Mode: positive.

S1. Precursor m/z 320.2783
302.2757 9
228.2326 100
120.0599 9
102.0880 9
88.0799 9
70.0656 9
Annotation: Small ions: 70.0656 C4H8N+. Formula candidates: C17H38NO4+, score 0.47. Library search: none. Retention 2.0 min.

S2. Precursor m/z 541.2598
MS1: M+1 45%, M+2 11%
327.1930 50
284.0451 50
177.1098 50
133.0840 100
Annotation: The ion is C22H46KO12+. This ion alone may not settle the call. Retention 2.0 min.

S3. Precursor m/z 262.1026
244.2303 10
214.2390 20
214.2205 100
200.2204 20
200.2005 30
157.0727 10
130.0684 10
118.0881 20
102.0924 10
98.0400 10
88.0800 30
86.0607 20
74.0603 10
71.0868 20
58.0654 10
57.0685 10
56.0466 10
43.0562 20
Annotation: Small ions: 86.0607 C4H8NO+, 71.0868 C5H11+, 57.0685 C4H9+. No formula scored well. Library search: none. The spectrum may be mixed. Retention 2.0 min.

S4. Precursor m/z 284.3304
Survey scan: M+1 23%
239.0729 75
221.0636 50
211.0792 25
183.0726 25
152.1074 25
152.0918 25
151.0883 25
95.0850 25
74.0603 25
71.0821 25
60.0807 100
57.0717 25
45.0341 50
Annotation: Small ions: 74.0603 C3H8NO+, 60.0807 C3H10N+, 45.0341 C2H5O+. No formula scored well. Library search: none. Retention 2.0 min.

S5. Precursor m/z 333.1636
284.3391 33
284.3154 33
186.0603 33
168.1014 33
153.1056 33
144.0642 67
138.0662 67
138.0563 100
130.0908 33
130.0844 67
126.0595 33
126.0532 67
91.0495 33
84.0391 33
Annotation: Mass differences fit C8H13NO5 to 130.0844. Best ion formula, uncertain: C14H25N2O7+. The spectrum may be mixed. Retention 2.0 min.

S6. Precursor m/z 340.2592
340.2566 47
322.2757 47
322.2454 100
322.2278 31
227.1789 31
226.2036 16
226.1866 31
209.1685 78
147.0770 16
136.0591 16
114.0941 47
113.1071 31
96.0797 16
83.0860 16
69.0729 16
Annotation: Best ion formula, uncertain: C21H35NNaO+. This ion alone may not settle the call. Retention 2.0 min.

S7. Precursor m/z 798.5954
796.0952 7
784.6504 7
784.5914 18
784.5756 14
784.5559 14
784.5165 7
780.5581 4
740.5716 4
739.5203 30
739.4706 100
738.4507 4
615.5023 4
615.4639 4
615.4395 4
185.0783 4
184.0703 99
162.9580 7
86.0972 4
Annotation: Mass differences fit C3H9N to 739.5203. Best ion formula, uncertain: C45H85NO8P+. Retention 2.0 min.

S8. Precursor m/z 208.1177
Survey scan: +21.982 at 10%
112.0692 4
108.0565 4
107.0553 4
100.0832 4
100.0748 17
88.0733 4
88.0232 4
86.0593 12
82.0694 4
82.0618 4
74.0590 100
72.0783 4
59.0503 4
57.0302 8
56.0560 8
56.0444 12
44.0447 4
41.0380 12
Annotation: [M+H]+ of C8H17NO5; best candidate, uncertain: Miglitol, OCCN1CC(O)C(O)C(O)C1CO. This scan alone may not settle the call. Estimated probability 0.62. Retention 2.0 min.
Candidates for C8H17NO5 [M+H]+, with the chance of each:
Miglitol, OCCN1CC(O)C(O)C(O)C1CO (62%)
2,6-bis(hydroxymethyl)-1-methylpiperidine-3,4,5-triol, CN1C(CO)C(O)C(O)C(O)C1CO (4%)
something else (34%)

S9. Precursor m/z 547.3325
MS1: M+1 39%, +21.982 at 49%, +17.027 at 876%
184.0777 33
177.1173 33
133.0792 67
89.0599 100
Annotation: The ion is C24H51O13+. This scan alone may not settle the call. Much of the strong signal is not assigned to this ion. Retention 2.0 min.

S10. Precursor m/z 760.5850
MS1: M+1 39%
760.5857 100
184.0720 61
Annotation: Likely formula C42H82NO8P ([M+H]+, ion C42H83NO8P+). Class: Glycerophospholipids. This scan alone may not settle the call. Estimated probability 0.76. Retention 2.0 min.

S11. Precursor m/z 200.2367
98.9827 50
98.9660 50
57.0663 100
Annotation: Best ion formula, uncertain: C13H30N+. Much of the strong signal is not assigned to this ion. Retention 2.0 min.

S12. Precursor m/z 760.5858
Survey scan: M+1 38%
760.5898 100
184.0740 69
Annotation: Likely formula C42H82NO8P ([M+H]+, ion C42H83NO8P+). Class: Glycerophospholipids. This scan alone may not settle the call. Estimated probability 0.87. Retention 2.0 min.

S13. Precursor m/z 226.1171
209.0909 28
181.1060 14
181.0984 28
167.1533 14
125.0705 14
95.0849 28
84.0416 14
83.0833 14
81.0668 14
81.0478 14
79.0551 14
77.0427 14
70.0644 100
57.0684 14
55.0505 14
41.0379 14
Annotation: Small ions: 70.0644 C4H8N+, 57.0684 C4H9+, 41.0379 C3H5+. Commonly read as 70.0644 (proline immonium), though other structures fit. Formula candidates: C10H16N3O3+, score 0.76. Top candidate: [M+H]+ of C10H15N3O3. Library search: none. The spectrum may be mixed. Retention 2.0 min.

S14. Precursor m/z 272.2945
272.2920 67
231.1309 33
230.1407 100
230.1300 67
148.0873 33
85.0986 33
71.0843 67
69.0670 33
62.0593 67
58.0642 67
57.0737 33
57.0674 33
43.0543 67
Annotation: Best ion formula, uncertain: C17H38NO+. This scan alone may not settle the call. Retention 2.0 min.

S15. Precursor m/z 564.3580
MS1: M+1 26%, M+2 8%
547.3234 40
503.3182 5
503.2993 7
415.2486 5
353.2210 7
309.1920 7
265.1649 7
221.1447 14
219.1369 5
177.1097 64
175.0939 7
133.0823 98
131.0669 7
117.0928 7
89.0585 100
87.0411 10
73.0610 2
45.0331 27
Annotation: Best ion formula, uncertain: C24H54NO13+. This ion alone may not settle the call. Much of the strong signal is not assigned to this ion. Retention 2.1 min.

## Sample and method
Sample origin: Homo sapiens
Mass spectrometer: ABI Sciex 6600 TripleTOF
Study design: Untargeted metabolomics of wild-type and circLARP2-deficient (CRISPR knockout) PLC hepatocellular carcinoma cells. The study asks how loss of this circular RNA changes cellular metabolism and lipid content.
Run details: strain: PLC/PRF/5 (PLC) hepatocellular carcinoma cell line; genotype: wild type; material: Cultured cells; chromatography: HILIC; ACQUITY UPLC BEH Amide (100 x 2.1mm,1.7um)
Study: A Mammalian Conserved Circular RNA CircLARP2 Regulates Hepatocellular Carcinoma Metastasis and Lipid Metabolism (Part 1)
